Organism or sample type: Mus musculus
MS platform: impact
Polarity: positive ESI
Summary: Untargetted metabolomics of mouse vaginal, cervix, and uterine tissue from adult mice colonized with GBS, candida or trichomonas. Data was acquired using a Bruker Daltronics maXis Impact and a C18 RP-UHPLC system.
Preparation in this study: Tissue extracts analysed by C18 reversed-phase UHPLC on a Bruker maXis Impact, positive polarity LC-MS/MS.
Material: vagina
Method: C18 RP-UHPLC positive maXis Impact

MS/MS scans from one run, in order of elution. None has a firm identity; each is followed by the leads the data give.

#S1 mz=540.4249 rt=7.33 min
m/z 540.4258 (280) C31H58NO6+ precursor
m/z 366.3371 (73) C23H44NO2+ (loss of C8H14O4)
m/z 342.3262 (39)
m/z 341.3249 (272)
m/z 340.3206 (1000) C21H42NO2+
m/z 284.2643 (83)
m/z 283.2633 (278) C18H35O2+
m/z 184.0725 (75)
m/z 123.1172 (191) C9H15+
m/z 102.0913 (108) C5H12NO+
Assignment: Ion C31H58NO6+, likely [M+H]+ of C31H57NO6; structure open.
Chance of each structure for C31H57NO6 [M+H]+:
  CCCCCCCCCCCCCCCC(=O)OCCN1C(C)(C)CC(OC(=O)CCC(=O)O)CC1(C)C (in silico) 23%
  something else 77%

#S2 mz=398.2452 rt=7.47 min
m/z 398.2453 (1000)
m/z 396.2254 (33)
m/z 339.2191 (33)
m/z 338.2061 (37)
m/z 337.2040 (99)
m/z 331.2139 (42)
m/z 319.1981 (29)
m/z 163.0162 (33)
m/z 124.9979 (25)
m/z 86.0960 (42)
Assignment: The ion is C26H33NNaO+. This ion alone may not settle the call.

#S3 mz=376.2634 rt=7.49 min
m/z 376.2623 (91) C26H34NO+ precursor
m/z 185.1323 (92) C14H17+ (loss of C12H17NO)
m/z 160.1190 (59)
m/z 159.1167 (521) C12H15+
m/z 146.1045 (135)
m/z 145.1009 (1000) C11H13+
m/z 131.0850 (137) C10H11+
m/z 119.0851 (431) C9H11+
m/z 117.0698 (183) C9H9+
m/z 86.0606 (167) C4H8NO+
Assignment: Ion C26H34NO+, likely [M+H]+ of C26H33NO; structure open.

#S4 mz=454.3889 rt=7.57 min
m/z 454.3890 (1000) C27H52NO4+ precursor
m/z 395.3189 (109)
m/z 337.2072 (53)
m/z 317.2084 (46)
m/z 311.2231 (33)
m/z 144.1004 (132)
m/z 135.1133 (28)
m/z 121.1017 (28)
m/z 86.0316 (36)
m/z 85.0287 (714) C4H5O2+
Assignment: The ion is C27H52NO4+. A better scan would help confirm this.

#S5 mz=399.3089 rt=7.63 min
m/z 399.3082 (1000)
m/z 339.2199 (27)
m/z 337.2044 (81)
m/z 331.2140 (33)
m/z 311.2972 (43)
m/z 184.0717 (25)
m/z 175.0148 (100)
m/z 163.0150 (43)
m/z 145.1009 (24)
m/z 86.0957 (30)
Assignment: Low-mass fragments fit 145.1009 C11H13+, 86.0957 C5H12N+.

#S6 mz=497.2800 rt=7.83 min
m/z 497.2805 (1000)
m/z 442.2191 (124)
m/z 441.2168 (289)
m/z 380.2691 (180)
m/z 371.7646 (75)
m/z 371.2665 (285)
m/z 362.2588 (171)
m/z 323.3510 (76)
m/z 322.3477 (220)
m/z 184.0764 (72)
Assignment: Ion formula probably C24H41N4O5S+. A better scan would help confirm this.

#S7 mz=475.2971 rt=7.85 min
m/z 420.2372 (25)
m/z 419.2415 (99)
m/z 364.1747 (198)
m/z 363.1721 (885) C20H28O4P+ (loss of C8H16)
m/z 309.1130 (26)
m/z 308.1136 (194)
m/z 307.1089 (1000) C16H20O4P+ (loss of C12H24)
m/z 269.0566 (46)
m/z 252.0518 (172)
m/z 251.0466 (871) C12H12O4P+
Assignment: Ion C28H44O4P+, likely [M+H]+ of C28H43O4P; structure open. Likely class: Organic phosphoric acids and derivatives.
Chance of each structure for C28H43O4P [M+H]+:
  bis(2,4-ditert-butylphenyl) hydrogen phosphate, CC(C)(C)c1ccc(OP(=O)(O)Oc2ccc(C(C)(C)C)cc2C(C)(C)C)c(C(C)(C)C)c1 30%
  bis(2,6-ditert-butylphenyl) hydrogen phosphate, CC(C)(C)c1cccc(C(C)(C)C)c1OP(=O)(O)Oc1c(C(C)(C)C)cccc1C(C)(C)C 7%
  CC(C)(C)CC(C)(C)c1ccc(OP(=O)(O)Oc2ccc(C(C)(C)CC(C)(C)C)cc2)cc1 4%
  bis(3,5-ditert-butylphenyl) hydrogen phosphate, CC(C)(C)c1cc(OP(=O)(O)Oc2cc(C(C)(C)C)cc(C(C)(C)C)c2)cc(C(C)(C)C)c1 3%
  something else 56%

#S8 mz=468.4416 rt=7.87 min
m/z 468.4394 (610) C29H58NO3+ precursor
m/z 370.3611 (68)
m/z 369.3540 (316)
m/z 368.3511 (1000) C23H46NO2+ (loss of C6H12O)
m/z 329.3241 (47)
m/z 328.3217 (192) C20H42NO2+ (loss of C9H16O)
m/z 312.2948 (129)
m/z 311.2943 (679) C20H39O2+ (loss of C9H19NO)
m/z 123.1179 (61)
m/z 102.0918 (185) C5H12NO+
Assignment: [M+H]+ of C29H57NO3; a weak lead is CCCCCCCCCCCCCCCCCC(=O)OCCN1C(C)(C)CC(O)CC1(C)C or something close to it.
Chance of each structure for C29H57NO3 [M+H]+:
  CCCCCCCCCCCCCCCCCC(=O)OCCN1C(C)(C)CC(O)CC1(C)C 63%
  something else 37%

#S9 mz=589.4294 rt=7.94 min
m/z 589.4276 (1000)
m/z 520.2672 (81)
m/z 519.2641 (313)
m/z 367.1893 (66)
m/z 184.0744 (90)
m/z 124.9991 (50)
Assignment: Ion formula probably C32H61O9+. A better scan would help confirm this.

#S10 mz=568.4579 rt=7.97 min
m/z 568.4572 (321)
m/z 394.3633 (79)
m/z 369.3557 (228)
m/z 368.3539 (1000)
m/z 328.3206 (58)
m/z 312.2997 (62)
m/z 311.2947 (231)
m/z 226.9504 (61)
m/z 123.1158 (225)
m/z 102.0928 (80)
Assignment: Ion formula probably C33H62NO6+. A better scan would help confirm this.

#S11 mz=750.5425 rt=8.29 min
m/z 747.5170 (128)
m/z 704.4685 (71)
m/z 609.5244 (92) C41H69O3+ (loss of C2H8NO4P)
m/z 570.5220 (118) C38H68NO2+ (loss of C5H9O5P)
m/z 385.2728 (111) C25H37O3+
m/z 362.2786 (95)
m/z 361.2752 (458) C26H35N+•
m/z 203.1797 (95) C15H23+
m/z 185.0762 (136)
m/z 184.0730 (1000)
Assignment: The ion is C43H77NO7P+. Likely class: Glycerophospholipids. A better scan would help confirm this.

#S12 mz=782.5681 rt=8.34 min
m/z 782.5676 (184) C44H81NO8P+ precursor
m/z 780.5529 (100)
m/z 724.4984 (43)
m/z 723.4936 (96) C41H72O8P+ (loss of C3H9N)
m/z 721.4781 (65)
m/z 599.5003 (88) C39H67O4+ (loss of C5H14NO4P)
m/z 597.4857 (65)
m/z 577.5190 (49) C37H69O4+
m/z 184.0726 (1000)
m/z 146.9813 (259)
Assignment: Ion formula probably C44H81NO8P+. Likely class: Glycerophospholipids.

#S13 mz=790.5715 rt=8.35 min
m/z 790.5713 (219) C44H82NNaO7P+ precursor
m/z 787.6058 (50)
m/z 732.5028 (123)
m/z 731.4990 (281) C41H73NaO7P+ (loss of C3H9N)
m/z 607.5077 (68) C41H67O3+ (loss of C3H15NNaO4P)
m/z 585.5236 (41) C39H69O3+
m/z 185.0758 (96)
m/z 184.0727 (1000)
m/z 146.9810 (105) C2H5NaO4P+
m/z 86.0962 (40) C5H12N+
Assignment: Ion formula probably C44H82NNaO7P+. Likely class: Glycerophospholipids.

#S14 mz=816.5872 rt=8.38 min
m/z 816.5877 (156) C46H84NNaO7P+ precursor
m/z 759.5248 (44)
m/z 758.5176 (112) C43H76NaO7P+•
m/z 757.5150 (202) C43H75NaO7P+ (loss of C3H9N)
m/z 633.5192 (62)
m/z 629.5469 (26)
m/z 611.5391 (27)
m/z 185.0754 (71)
m/z 184.0726 (1000)
m/z 146.9810 (81) C2H5NaO4P+
Assignment: Ion formula probably C46H84NNaO7P+.

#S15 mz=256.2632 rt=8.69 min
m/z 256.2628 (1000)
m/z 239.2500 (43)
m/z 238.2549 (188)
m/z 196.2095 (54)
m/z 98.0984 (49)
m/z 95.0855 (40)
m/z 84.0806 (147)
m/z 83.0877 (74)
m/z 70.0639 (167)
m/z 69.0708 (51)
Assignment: The ion is C16H34NO+. A better scan would help confirm this.

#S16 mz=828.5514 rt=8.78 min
m/z 828.5513 (666)
m/z 773.5095 (121)
m/z 770.4797 (225)
m/z 769.4794 (534) C43H71NaO8P+ (loss of C3H9N)
m/z 649.5184 (114) C43H69O4+ (loss of C3H11NNaO4P)
m/z 646.4888 (250)
m/z 645.4850 (635)
m/z 623.5047 (136)
m/z 184.0730 (1000)
m/z 146.9810 (450) C2H5NaO4P+
Assignment: Ion formula probably C46H80NNaO8P+.

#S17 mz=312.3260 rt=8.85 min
m/z 312.3266 (1000) C20H42NO+ precursor
m/z 310.3115 (52)
m/z 88.0760 (207) C4H10NO+
Assignment: Ion C20H42NO+, likely [M+H]+ of C20H41NO; structure open.
Chance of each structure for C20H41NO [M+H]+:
  4-hexadecylmorpholine, CCCCCCCCCCCCCCCCN1CCOCC1 20%
  something else 80%

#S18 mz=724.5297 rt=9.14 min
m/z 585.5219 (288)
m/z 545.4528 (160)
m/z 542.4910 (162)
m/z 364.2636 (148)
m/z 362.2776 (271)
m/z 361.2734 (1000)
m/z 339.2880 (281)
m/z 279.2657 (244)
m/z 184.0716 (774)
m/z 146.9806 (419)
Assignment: The ion is C41H75NO7P+.

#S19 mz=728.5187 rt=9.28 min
m/z 728.5146 (153) C40H75NO8P+ precursor
m/z 669.4471 (77) C37H66O8P+ (loss of C3H9N)
m/z 585.5262 (42)
m/z 545.4565 (95) C35H61O4+ (loss of C5H14NO4P)
m/z 523.4747 (51)
m/z 340.2929 (41)
m/z 339.2896 (162) C21H39O3+
m/z 337.2750 (71)
m/z 184.0730 (1000)
m/z 146.9817 (181)
Assignment: Ion C40H75NO8P+, likely [M+H]+ of C40H74NO8P; structure open.

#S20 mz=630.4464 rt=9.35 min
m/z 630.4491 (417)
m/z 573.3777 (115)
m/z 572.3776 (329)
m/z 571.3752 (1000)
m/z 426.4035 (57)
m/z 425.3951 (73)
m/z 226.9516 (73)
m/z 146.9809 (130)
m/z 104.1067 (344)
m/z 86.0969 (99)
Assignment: The ion is C32H66NNaO7P+.

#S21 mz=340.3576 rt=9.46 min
m/z 340.3581 (1000) C22H46NO+ precursor
m/z 338.3409 (28)
m/z 88.0746 (146) C4H10NO+
Assignment: Ion C22H46NO+, likely [M+H]+ of C22H45NO; structure open. A better scan would help confirm this.
Chance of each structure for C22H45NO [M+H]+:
  N-octadecylbutanamide, CCCCCCCCCCCCCCCCCCNC(=O)CCC 32%
  4-octadecylmorpholine, CCCCCCCCCCCCCCCCCCN1CCOCC1 4%
  Docosanamide, CCCCCCCCCCCCCCCCCCCCCC(N)=O 3%
  2-methyl-N-octadecylpropanamide, CCCCCCCCCCCCCCCCCCNC(=O)C(C)C 3%
  something else 58%

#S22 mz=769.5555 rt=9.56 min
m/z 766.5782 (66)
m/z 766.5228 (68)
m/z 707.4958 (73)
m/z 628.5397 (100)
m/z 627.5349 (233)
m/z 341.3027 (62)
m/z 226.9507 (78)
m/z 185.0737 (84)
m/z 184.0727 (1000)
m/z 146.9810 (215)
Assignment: Ion formula probably C43H79NO8P+. The selected precursor is its M+1 isotope peak.

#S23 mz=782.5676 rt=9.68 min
m/z 782.5683 (713) C42H82NNaO8P+ precursor
m/z 780.5522 (448)
m/z 724.4966 (156)
m/z 723.4926 (427) C39H73NaO8P+ (loss of C3H9N)
m/z 721.4799 (296)
m/z 599.5005 (307)
m/z 597.4873 (264) C39H65O4+ (loss of C3H17NNaO4P)
m/z 577.5188 (211) C37H69O4+
m/z 184.0728 (1000)
m/z 146.9813 (974) C2H5NaO4P+
Assignment: Ion formula probably C42H82NNaO8P+.

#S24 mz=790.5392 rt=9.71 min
m/z 790.5384 (90) C45H77NO8P+ precursor
m/z 788.6143 (59)
m/z 747.4957 (43) C43H72O8P+ (loss of C2H5N)
m/z 649.5151 (117)
m/z 648.5049 (64)
m/z 647.5031 (120) C43H67O4+ (loss of C2H10NO4P)
m/z 605.5500 (50) C39H73O4+ (loss of C6H4NO4P)
m/z 185.0755 (85)
m/z 184.0727 (1000)
m/z 164.0084 (74)
Assignment: Ion formula probably C45H77NO8P+. A better scan would help confirm this.

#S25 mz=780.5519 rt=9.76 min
m/z 780.5527 (682)
m/z 723.4928 (326) C39H73NaO8P+ (loss of C3H7N)
m/z 722.4837 (176)
m/z 721.4784 (439) C39H71NaO8P+ (loss of C3H9N)
m/z 599.5004 (246)
m/z 597.4863 (407)
m/z 577.5203 (157)
m/z 575.5042 (218) C37H67O4+
m/z 184.0727 (476)
m/z 146.9814 (1000) C2H5NaO4P+
Assignment: Tentatively the lipid PC 34:2 (C42H80NO8P, [M+Na]+).

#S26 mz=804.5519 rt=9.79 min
m/z 804.5531 (299) C46H79NO8P+ precursor
m/z 749.5112 (286) C43H74O8P+ (loss of C3H5N)
m/z 747.4951 (222) C43H72O8P+ (loss of C3H7N)
m/z 745.4797 (257) C43H70O8P+ (loss of C3H9N)
m/z 625.5158 (234)
m/z 623.4997 (193)
m/z 621.4845 (256)
m/z 603.5355 (177) C39H71O4+
m/z 184.0727 (1000)
m/z 146.9809 (855)
Assignment: Likely the lipid PC 38:7 (C46H78NO8P, [M+H]+). A better scan would help confirm this.

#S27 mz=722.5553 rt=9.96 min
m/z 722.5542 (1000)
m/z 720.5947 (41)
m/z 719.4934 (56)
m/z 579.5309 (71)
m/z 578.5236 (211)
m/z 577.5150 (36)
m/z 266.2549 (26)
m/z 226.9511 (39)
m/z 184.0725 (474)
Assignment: Candidate ion formulas, none certain: C40H77NNaO8+ (score 0.10, explains 67%).

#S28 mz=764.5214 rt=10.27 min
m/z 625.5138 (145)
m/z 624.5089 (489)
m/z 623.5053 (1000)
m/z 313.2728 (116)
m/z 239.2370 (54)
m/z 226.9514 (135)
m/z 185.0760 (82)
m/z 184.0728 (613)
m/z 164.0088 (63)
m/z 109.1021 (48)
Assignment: The ion is C43H75NO8P+.

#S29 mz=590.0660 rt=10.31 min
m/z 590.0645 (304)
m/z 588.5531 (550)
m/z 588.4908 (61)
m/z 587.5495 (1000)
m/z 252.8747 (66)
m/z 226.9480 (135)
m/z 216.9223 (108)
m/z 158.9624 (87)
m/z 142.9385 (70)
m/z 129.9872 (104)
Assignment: Likely inorganic or metal-containing ion. A better scan would help confirm this.

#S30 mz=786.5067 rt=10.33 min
m/z 786.5083 (155) C43H74NNaO8P+ precursor
m/z 784.5829 (68)
m/z 743.4660 (97)
m/z 646.4890 (82)
m/z 645.4868 (188)
m/z 623.5068 (88)
m/z 226.9524 (74)
m/z 184.0726 (1000)
m/z 164.0088 (131) C2H8NNaO4P+
m/z 146.9822 (116) C2H5NaO4P+
Assignment: Ion formula probably C43H74NNaO8P+. Likely class: Glycerophospholipids. A better scan would help confirm this.

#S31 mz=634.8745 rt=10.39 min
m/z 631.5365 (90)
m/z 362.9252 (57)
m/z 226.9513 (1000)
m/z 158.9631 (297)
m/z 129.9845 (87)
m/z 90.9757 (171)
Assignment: Likely inorganic or metal-containing ion.

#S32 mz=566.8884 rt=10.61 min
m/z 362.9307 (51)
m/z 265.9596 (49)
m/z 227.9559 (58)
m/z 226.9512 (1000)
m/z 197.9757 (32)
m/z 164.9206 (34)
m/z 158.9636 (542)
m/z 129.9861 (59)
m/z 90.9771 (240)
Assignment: Likely inorganic or metal-containing ion.

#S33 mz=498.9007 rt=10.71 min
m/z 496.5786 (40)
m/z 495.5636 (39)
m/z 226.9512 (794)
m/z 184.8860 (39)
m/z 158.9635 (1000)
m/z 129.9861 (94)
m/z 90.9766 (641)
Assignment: Likely salt cluster ion: C7H3O10F6Na6+.

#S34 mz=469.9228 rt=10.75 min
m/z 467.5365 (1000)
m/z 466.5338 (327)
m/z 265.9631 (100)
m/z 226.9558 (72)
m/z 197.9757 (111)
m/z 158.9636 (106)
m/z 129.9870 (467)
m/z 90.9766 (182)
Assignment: Likely inorganic or metal-containing ion.
